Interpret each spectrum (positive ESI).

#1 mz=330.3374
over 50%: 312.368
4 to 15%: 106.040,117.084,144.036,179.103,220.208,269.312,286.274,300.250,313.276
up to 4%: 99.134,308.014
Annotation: Tentative composition C20H44NO2+. Some main peaks are unassigned, so the spectrum may be mixed. RT 16.7 min.

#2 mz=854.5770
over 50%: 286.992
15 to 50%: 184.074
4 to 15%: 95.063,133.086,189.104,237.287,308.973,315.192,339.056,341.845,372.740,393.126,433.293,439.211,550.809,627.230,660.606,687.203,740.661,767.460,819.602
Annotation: Tentative composition C43H85NO13P+. This scan alone may not settle the call. RT 16.8 min.

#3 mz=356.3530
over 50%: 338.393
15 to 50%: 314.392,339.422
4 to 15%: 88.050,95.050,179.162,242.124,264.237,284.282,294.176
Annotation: The ion is C22H46NO2+. Some main peaks are unassigned, so the spectrum may be mixed. RT 16.6 min.

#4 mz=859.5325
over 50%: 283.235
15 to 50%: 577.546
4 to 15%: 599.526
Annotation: Tentative composition C43H81NaO13P+. This scan alone may not settle the call. Some main peaks are unassigned, so the spectrum may be mixed. RT 16.9 min.

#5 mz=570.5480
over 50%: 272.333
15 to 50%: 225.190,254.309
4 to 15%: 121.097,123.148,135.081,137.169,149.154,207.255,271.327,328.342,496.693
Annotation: Fragments with one fitting formula: 135.081 C9H11O+, 121.097 C4H13N2O2+. Formula: undetermined. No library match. RT 16.3 min.

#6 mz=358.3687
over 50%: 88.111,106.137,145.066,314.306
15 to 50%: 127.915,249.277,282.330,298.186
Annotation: The ion is C22H48NO2+. RT 16.7 min.

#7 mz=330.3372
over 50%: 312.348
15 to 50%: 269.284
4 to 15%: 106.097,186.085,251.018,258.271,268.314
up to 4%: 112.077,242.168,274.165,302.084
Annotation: Tentative composition C20H44NO2+. This scan alone may not settle the call. Some main peaks are unassigned, so the spectrum may be mixed. RT 16.4 min.

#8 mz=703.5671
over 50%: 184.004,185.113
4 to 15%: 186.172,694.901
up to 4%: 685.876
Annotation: Tentative composition C47H75O4+. This scan alone may not settle the call. Some main peaks are unassigned, so the spectrum may be mixed. RT 16.5 min.

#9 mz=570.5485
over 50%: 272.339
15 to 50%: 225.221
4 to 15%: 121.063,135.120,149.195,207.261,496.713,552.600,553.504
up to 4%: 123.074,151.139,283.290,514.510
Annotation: Tentative composition C35H72NO4+. This scan alone may not settle the call. Some main peaks are unassigned, so the spectrum may be mixed. RT 16.5 min.

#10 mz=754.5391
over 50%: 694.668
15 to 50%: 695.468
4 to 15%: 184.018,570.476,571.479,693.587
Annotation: Tentative composition C42H77NO8P+. Some main peaks are unassigned, so the spectrum may be mixed. RT 16.7 min.

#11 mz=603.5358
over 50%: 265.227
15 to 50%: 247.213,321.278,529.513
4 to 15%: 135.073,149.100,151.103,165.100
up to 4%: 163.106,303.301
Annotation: The ion is C39H71O4+. This scan alone may not settle the call. Some main peaks are unassigned, so the spectrum may be mixed. RT 17.0 min.

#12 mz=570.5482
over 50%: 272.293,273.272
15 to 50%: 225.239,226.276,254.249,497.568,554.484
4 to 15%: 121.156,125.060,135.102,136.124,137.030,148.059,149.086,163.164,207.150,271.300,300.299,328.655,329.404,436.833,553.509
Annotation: Tentative composition C35H72NO4+. This scan alone may not settle the call. RT 16.5 min.

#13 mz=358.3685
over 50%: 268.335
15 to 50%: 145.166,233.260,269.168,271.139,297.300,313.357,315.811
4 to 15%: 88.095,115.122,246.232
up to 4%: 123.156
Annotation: Tentative composition C22H48NO2+. RT 16.4 min.

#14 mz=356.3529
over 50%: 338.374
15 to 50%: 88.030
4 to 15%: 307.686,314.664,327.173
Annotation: Tentative composition C22H46NO2+. Some main peaks are unassigned, so the spectrum may be mixed. RT 16.7 min.

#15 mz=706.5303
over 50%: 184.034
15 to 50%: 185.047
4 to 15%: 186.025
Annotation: Formula candidates: C38H76NO8S+ (score 0.17, explains 95%). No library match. RT 16.5 min.

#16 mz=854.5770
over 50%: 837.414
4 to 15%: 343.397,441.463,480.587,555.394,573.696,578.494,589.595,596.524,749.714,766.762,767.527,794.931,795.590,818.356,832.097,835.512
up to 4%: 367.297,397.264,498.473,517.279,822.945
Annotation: Tentative composition C43H85NO13P+. RT 17.0 min.

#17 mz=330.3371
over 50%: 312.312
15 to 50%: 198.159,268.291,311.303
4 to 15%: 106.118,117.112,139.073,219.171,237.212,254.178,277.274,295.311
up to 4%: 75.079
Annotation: Tentative composition C20H44NO2+. Some main peaks are unassigned, so the spectrum may be mixed. RT 17.0 min.

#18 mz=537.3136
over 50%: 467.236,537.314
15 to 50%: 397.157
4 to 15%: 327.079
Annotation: Tentative composition C33H46O4P+. Class: Organic phosphoric acids and derivatives. (p = 0.81). RT 16.3 min.
Candidates for C33H45O4P [M+H]+, with the chance of each: tris[4-(2-methylbutan-2-yl)phenyl] phosphate, CCC(C)(C)c1ccc(OP(=O)(Oc2ccc(C(C)(C)CC)cc2)Oc2ccc(C(C)(C)CC)cc2)cc1 (0.36); tris[2-(2-methylbutan-2-yl)phenyl] phosphate, CCC(C)(C)c1ccccc1OP(=O)(Oc1ccccc1C(C)(C)CC)Oc1ccccc1C(C)(C)CC (0.10); tris(2-pentylphenyl) phosphate, CCCCCc1ccccc1OP(=O)(Oc1ccccc1CCCCC)Oc1ccccc1CCCCC (0.04); tris(4-pentylphenyl) phosphate, CCCCCc1ccc(OP(=O)(Oc2ccc(CCCCC)cc2)Oc2ccc(CCCCC)cc2)cc1 (0.04); other (0.46)
Peak formulas, by exact mass: 327.079 C18H16O4P+; 397.157 C23H26O4P+; 467.236 C28H36O4P+ (loss of C5H10); 537.314 precursor

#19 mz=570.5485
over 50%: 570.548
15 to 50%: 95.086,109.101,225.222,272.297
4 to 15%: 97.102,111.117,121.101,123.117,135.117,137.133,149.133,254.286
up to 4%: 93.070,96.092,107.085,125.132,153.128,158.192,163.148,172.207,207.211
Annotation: Tentative composition C35H72NO4+. This scan alone may not settle the call. (p = 0.69). RT 16.5 min.
Peak formulas, by exact mass: 93.070 C7H9+; 95.086 C7H11+; 97.102 C7H13+; 107.085 C8H11+; 109.101 C8H13+; 111.117 C8H15+; 121.101 C9H13+; 123.117 C9H15+; 125.132 C9H17+; 135.117 C10H15+; 137.133 C10H17+; 149.133 C11H17+; 153.128 C10H17O+; 163.148 C12H19+; 172.207 C11H26N+; 207.211 C15H27+; 225.222 C15H29O+; 570.548 precursor

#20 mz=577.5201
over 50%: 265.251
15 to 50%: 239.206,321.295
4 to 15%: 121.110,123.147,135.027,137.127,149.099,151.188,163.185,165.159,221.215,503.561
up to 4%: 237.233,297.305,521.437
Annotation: Tentative composition C37H69O4+. This scan alone may not settle the call. RT 16.9 min.

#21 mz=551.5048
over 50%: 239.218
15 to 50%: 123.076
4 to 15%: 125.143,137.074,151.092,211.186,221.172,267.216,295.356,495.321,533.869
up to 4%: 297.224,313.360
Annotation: The ion is C35H67O4+. This scan alone may not settle the call. Some main peaks are unassigned, so the spectrum may be mixed. RT 16.7 min.

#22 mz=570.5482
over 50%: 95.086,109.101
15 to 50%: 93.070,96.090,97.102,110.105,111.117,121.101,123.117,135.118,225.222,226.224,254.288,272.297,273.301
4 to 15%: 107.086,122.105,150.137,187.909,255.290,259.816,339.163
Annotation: Tentative composition C35H72NO4+. This scan alone may not settle the call. (p = 0.66). RT 16.5 min.
Peak formulas, by exact mass: 93.070 C7H9+; 95.086 C7H11+; 97.102 C7H13+; 107.086 C8H11+; 109.101 C8H13+; 111.117 C8H15+; 121.101 C9H13+; 123.117 C9H15+; 135.118 C10H15+; 225.222 C15H29O+

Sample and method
Sample origin: Homo sapiens
Instrument: LTQ Orbitrap Velos
Sample metadata: time: 48 h; treatment: viral protein NSP4 plasmid; material: cells; strain: HEK293T
Data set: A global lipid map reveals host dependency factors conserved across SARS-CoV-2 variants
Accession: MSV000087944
